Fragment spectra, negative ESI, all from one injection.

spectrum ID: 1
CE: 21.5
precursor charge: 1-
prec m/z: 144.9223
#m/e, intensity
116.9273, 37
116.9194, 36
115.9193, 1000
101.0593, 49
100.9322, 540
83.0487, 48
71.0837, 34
Reads as inorganic or metal-containing ion. Eluted at 1495 s.

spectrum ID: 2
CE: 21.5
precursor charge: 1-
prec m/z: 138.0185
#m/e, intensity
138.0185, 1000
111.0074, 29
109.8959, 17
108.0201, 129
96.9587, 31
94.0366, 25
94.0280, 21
Reads as inorganic or metal-containing ion. This scan alone may not settle the call. Eluted at 1498 s.

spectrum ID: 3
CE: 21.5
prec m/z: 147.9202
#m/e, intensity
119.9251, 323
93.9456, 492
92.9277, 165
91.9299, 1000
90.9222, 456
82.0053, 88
Reads as inorganic or metal-containing ion. Eluted at 1498 s.

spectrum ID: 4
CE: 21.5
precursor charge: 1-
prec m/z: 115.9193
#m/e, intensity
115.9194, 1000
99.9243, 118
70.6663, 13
Reads as inorganic or metal-containing ion. This scan alone may not settle the call. Eluted at 1493 s.

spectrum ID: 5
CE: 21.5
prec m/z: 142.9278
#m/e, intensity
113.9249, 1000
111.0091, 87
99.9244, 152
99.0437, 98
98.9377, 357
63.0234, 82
Reads as inorganic or metal-containing ion. Eluted at 1497 s.

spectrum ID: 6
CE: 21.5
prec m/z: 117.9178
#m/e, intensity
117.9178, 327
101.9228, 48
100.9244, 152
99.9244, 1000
Reads as inorganic or metal-containing ion. This scan alone may not settle the call. The spectrum may be mixed. Eluted at 1498 s.

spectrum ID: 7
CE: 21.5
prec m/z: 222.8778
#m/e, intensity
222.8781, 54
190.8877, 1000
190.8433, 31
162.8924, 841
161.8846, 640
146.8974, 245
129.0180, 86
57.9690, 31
Reads as inorganic or metal-containing ion. Eluted at 1497 s.

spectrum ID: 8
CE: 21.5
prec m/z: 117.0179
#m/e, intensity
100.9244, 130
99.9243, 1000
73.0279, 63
Reads as inorganic or metal-containing ion. The spectrum may be mixed. Eluted at 1495 s.

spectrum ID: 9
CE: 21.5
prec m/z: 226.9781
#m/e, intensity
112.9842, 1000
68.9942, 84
Reads as inorganic or metal-containing ion. This scan alone may not settle the call. Eluted at 1498 s.

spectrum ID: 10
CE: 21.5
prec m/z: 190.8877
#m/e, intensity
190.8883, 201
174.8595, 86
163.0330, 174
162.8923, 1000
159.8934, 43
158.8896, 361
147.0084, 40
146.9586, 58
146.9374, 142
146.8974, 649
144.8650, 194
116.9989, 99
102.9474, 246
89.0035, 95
Reads as inorganic or metal-containing ion. The spectrum may be mixed. Eluted at 1494 s.

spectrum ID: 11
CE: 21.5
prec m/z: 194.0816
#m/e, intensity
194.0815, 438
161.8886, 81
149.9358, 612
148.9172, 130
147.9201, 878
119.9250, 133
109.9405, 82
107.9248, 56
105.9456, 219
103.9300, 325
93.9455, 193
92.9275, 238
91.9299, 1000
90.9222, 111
Reads as inorganic or metal-containing ion. The spectrum may be mixed. Eluted at 1498 s.

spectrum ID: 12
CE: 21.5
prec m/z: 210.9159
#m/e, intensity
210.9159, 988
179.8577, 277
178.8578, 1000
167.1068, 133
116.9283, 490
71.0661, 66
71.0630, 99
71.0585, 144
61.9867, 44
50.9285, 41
Reads as inorganic or metal-containing ion. Eluted at 1497 s.

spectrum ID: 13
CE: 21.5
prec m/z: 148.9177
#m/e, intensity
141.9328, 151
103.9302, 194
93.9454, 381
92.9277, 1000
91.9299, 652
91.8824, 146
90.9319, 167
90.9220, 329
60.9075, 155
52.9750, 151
Reads as inorganic or metal-containing ion. Eluted at 1495 s.

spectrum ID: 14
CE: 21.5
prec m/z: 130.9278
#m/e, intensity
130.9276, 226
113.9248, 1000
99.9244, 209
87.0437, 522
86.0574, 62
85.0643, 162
Reads as inorganic or metal-containing ion. The spectrum may be mixed. Eluted at 1497 s.

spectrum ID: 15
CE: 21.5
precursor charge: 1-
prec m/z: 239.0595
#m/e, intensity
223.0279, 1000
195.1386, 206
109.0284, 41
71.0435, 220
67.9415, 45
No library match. Formula candidates: C8H15O6S-, score 0.22. The spectrum may be mixed. Eluted at 1488 s.

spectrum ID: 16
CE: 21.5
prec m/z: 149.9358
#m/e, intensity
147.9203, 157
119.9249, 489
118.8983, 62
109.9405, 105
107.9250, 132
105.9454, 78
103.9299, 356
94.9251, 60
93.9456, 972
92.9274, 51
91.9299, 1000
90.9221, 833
Reads as inorganic or metal-containing ion. Eluted at 1495 s.

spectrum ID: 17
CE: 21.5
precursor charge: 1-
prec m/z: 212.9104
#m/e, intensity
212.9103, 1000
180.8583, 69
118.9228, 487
Reads as inorganic or metal-containing ion. Eluted at 1498 s.

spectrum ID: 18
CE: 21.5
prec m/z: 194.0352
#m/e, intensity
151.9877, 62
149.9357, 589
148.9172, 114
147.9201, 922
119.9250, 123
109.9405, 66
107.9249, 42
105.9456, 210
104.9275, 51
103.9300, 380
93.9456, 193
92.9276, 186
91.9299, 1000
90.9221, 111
Reads as inorganic or metal-containing ion. The spectrum may be mixed. Eluted at 1489 s.

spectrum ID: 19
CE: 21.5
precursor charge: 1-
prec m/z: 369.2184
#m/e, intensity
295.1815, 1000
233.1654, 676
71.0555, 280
Ion formula probably C22H29N2O3-. This scan alone may not settle the call. Eluted at 1496 s.
Peak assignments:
- 295.1815 = C19H23N2O- (loss of C3H6O2)
- 233.1654 = C14H21N2O-

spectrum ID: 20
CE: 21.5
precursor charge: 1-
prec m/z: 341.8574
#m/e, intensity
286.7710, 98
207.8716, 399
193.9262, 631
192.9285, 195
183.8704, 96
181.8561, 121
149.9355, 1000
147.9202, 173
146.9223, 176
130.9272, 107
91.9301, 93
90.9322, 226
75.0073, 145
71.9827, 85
Reads as inorganic or metal-containing ion. Eluted at 1495 s.

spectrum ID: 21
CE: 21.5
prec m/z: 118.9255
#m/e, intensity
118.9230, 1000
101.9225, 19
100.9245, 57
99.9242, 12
Reads as inorganic or metal-containing ion. Eluted at 1497 s.

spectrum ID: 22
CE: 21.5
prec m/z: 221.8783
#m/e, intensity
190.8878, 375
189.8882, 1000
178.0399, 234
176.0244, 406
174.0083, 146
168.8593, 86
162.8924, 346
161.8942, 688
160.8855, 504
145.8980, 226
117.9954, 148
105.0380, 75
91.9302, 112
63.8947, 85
Reads as inorganic or metal-containing ion. Eluted at 1497 s.

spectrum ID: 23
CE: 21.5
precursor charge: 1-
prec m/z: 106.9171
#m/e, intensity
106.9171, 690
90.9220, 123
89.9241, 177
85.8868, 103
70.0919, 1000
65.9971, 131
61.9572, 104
Reads as inorganic or metal-containing ion. This scan alone may not settle the call. Eluted at 1491 s.

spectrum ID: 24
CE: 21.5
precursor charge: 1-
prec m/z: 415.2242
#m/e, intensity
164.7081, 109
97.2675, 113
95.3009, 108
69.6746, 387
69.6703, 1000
Ion formula probably C23H31N2O5-. Another ion of the same compound would help confirm this. Much of the strong signal is not assigned to this ion. Eluted at 1493 s.

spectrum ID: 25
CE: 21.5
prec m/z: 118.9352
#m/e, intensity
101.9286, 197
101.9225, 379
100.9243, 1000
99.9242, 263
Reads as inorganic or metal-containing ion. This scan alone may not settle the call. The spectrum may be mixed. Eluted at 1497 s.

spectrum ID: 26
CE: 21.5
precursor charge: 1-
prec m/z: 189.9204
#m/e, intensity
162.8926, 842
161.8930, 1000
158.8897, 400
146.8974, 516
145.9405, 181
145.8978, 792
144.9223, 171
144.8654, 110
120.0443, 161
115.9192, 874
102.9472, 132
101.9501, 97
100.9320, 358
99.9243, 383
Reads as inorganic or metal-containing ion. Eluted at 1495 s.

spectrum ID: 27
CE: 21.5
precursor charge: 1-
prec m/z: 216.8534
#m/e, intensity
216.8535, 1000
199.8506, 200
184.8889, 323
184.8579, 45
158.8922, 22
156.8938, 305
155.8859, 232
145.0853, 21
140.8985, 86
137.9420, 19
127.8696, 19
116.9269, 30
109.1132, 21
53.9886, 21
Reads as inorganic or metal-containing ion. Eluted at 1497 s.

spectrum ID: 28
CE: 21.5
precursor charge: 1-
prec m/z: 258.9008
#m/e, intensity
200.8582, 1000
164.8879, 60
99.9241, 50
Reads as inorganic or metal-containing ion. This scan alone may not settle the call. Eluted at 1497 s.

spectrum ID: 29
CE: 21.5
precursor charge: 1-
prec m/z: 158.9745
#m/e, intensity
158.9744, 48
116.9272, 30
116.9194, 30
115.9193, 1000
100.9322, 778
Reads as inorganic or metal-containing ion. Eluted at 1495 s.

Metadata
Organism: Solanum lycopersicum
Mass spectrometer: Thermo Q Exactive Plus Orbitrap
Sample metadata: extract: isopropanol/chloroform/methanol lipid extraction; strain: Moneymaker; material: roots; method: C30 reversed phase, negative mode; treatment: control (no waterlogging); chromatography: Reversed phase; Thermo Accucore C30 (150 x 2.1mm,2.6um)
Title: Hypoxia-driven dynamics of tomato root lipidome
